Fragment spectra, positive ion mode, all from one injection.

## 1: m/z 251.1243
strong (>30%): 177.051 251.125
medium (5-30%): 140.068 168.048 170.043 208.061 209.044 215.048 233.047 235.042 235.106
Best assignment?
Best ion formula, uncertain: C12H20NaO4+. Another ion of the same compound would help confirm this. It comes off at 2.4 min.

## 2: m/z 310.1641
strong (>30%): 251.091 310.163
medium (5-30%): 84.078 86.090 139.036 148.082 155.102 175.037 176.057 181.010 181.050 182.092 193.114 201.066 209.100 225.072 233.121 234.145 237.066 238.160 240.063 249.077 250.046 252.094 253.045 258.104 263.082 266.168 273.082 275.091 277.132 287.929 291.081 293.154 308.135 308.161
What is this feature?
Best ion formula, uncertain: C16H24NO5+. Likely class: Cinnamic acids and derivatives. It comes off at 2.4 min.
Peaks: m/z 181.050 C9H9O4+ loss of C7H15NO | m/z 251.091 C13H15O5+ loss of C3H9N | m/z 310.163 C16H24NO5+ precursor

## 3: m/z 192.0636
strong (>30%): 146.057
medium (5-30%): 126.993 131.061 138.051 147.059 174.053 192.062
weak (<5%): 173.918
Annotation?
Composition C10H10NO3+; not identified further. This scan alone may not settle the call. It comes off at 2.4 min.

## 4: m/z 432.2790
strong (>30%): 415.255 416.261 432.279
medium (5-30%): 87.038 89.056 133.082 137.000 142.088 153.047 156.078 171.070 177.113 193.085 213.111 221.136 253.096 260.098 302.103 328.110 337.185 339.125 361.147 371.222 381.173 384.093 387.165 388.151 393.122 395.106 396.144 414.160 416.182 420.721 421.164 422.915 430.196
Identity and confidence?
Best ion formula, uncertain: C18H42NO10+. Another ion of the same compound would help confirm this. It comes off at 2.5 min.
Peaks: m/z 177.113 C8H17O4+ | m/z 193.085 C11H13O3+ | m/z 213.111 C11H17O4+ | m/z 221.136 C10H21O5+ | m/z 260.098 C7H18NO9+ loss of C11H24O | m/z 337.185 C15H29O8+ loss of C3H13NO2 | m/z 371.222 C16H35O9+ loss of C2H7NO | m/z 415.255 C18H39O10+ loss of NH3 | m/z 432.279 C18H42NO10+ precursor

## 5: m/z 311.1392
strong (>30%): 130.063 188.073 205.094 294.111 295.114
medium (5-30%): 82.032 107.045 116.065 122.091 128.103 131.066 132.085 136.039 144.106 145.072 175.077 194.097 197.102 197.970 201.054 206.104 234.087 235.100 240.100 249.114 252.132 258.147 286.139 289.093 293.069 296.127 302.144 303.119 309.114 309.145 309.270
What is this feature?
Best ion formula, uncertain: C18H19N2O3+. It comes off at 2.5 min.
Peaks: m/z 107.045 C2H7N2O3+ | m/z 130.063 C9H8N+ loss of C9H11NO3 | m/z 136.039 C7H6NO2+ loss of C11H13NO | m/z 194.097 C14H12N+ loss of C4H7NO3 | m/z 201.054 C12H9O3+ loss of C6H10N2 | m/z 205.094 C11H13N2O2+ loss of C7H6O | m/z 240.100 C15H14NO2+ loss of C3H5NO | m/z 294.111 C18H16NO3+ loss of NH3

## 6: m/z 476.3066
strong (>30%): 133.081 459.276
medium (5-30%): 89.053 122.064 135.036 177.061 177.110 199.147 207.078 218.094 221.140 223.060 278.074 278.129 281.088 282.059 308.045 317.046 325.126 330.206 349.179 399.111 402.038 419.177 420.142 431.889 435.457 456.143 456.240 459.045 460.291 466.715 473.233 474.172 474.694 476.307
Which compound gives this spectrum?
[M+NH4]+ of C20H42O11, probably decaethylene glycol, OCCOCCOCCOCCOCCOCCOCCOCCOCCOCCO. This scan alone may not settle the call. It comes off at 2.5 min.
Peaks: m/z 177.110 C8H17O4+ from *CCOCCOCCOCCO | m/z 199.147 C15H19+ | m/z 207.078 C15H11O+ | m/z 223.060 C11H11O5+ | m/z 459.276 C20H43O11+ loss of NH3 | m/z 476.307 C20H46NO11+ precursor
Possible structures for C20H42O11 [M+NH4]+ (probability): decaethylene glycol, OCCOCCOCCOCCOCCOCCOCCOCCOCCOCCO 79% | COC(COCCOCCOCCOCCOCCOCCOCCOCCO)OC 3% | not listed 18%

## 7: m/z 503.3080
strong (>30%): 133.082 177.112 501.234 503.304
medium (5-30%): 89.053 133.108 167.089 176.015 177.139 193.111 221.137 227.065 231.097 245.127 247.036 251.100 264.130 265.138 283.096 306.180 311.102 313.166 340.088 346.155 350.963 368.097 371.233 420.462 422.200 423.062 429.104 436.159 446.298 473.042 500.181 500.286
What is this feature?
Composition C22H47O12+; not identified further. This scan alone may not settle the call. Much of the strong signal is not assigned to this ion. It comes off at 2.6 min.

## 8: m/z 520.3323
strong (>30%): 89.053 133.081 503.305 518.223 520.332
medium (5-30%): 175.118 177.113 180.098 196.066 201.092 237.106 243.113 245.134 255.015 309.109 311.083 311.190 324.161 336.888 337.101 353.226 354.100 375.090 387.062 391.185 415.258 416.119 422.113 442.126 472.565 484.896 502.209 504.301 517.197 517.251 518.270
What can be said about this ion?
Best ion formula, uncertain: C22H50NO12+. This scan alone may not settle the call. It comes off at 2.6 min.

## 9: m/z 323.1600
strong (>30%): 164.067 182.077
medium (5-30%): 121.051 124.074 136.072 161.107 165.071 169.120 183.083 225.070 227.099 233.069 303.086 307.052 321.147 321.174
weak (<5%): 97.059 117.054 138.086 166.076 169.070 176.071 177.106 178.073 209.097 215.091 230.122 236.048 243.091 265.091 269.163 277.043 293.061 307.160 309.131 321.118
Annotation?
Best ion formula, uncertain: C16H23N2O5+. This spectrum alone may not be enough to confirm it. Much of the strong signal is not assigned to this ion. It comes off at 2.6 min.

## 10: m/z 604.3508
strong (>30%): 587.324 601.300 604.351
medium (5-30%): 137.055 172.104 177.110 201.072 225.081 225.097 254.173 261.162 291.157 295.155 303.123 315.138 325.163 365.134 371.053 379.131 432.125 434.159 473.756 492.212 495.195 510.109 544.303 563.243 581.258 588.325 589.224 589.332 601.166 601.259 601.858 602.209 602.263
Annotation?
Composition C26H54NO14+; not identified further. This scan alone may not settle the call. It comes off at 2.6 min.

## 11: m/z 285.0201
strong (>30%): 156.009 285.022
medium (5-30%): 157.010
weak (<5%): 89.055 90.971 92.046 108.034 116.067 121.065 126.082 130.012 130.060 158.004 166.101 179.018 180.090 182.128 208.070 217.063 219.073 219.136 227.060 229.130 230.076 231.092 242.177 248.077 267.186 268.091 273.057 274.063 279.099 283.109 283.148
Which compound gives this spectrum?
[M+H]+ of C10H9ClN4O2S; best candidate, uncertain: Sulfachloropyridazine, Nc1ccc(S(=O)(=O)Nc2ccc(Cl)nn2)cc1. It comes off at 2.6 min.
Possible structures for C10H9ClN4O2S [M+H]+ (probability): Sulfachloropyridazine, Nc1ccc(S(=O)(=O)Nc2ccc(Cl)nn2)cc1 61% | not listed 39%

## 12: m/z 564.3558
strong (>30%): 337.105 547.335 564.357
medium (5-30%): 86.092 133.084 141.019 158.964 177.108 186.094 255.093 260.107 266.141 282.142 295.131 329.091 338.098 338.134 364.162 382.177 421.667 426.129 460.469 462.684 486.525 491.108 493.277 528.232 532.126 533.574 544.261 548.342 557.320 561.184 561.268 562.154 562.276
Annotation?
Best ion formula, uncertain: C24H54NO13+. This scan alone may not settle the call. Much of the strong signal is not assigned to this ion. It comes off at 2.6 min.

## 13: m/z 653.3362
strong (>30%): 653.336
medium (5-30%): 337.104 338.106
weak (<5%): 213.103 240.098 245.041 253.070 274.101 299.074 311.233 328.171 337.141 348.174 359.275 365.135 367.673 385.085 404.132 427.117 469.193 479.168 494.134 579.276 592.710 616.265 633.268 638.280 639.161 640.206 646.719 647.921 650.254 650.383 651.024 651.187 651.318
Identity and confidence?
Best ion formula, uncertain: C28H54NaO15+. Another ion of the same compound would help confirm this. It comes off at 2.6 min.
Peaks: m/z 253.070 C12H13O6+ | m/z 469.193 C19H33O13+ loss of C9H21NaO2 | m/z 479.168 C18H32NaO13+ loss of C10H22O2 | m/z 653.336 C28H54NaO15+ precursor

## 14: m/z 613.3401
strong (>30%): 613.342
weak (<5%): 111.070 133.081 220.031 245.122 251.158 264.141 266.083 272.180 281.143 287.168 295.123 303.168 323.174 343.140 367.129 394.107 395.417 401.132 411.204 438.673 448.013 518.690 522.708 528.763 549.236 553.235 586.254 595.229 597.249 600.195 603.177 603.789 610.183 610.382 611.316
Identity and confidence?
Composition C26H54NaO14+; not identified further. Another ion of the same compound would help confirm this. It comes off at 2.7 min.

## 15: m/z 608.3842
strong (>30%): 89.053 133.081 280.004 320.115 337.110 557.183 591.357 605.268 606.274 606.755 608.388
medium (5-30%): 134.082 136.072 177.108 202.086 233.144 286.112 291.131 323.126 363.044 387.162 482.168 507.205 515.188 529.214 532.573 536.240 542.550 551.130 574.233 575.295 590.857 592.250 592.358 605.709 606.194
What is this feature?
Best ion formula, uncertain: C26H58NO14+. This scan alone may not settle the call. Much of the strong signal is not assigned to this ion. It comes off at 2.7 min.

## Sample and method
Species: Homo sapiens
MS platform: maXis
Clinical group: healthy
Material: feces
Study: DrugMetabolism
